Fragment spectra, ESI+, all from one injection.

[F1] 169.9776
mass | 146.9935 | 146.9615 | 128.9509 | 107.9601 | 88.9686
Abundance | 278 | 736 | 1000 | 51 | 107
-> Reads as inorganic or metal-containing ion. Retention time: 0.8 min.

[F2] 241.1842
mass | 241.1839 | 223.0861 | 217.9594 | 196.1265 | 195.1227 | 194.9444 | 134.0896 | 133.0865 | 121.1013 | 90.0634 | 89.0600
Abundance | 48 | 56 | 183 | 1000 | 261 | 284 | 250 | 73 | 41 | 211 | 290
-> Ion formula C10H26NO5+; adduct and structure open. The selected precursor is its M+1 isotope peak. Retention time: 1.7 min.

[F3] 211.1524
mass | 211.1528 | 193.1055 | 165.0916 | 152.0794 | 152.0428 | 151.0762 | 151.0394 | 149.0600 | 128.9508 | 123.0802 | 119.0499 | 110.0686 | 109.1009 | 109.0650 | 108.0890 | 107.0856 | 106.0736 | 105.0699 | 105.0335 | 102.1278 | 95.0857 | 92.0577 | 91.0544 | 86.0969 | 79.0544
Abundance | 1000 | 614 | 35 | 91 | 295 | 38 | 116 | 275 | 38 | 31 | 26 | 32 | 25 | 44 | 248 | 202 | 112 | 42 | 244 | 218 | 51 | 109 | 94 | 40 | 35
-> Ion formula C12H20NO2+; adduct and structure open. The selected precursor is its M+1 isotope peak. Retention time: 0.7 min.

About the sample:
Acquired on: Q-Exactive
This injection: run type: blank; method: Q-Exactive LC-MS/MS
Data set: DOM Scripps Pier - 02162016
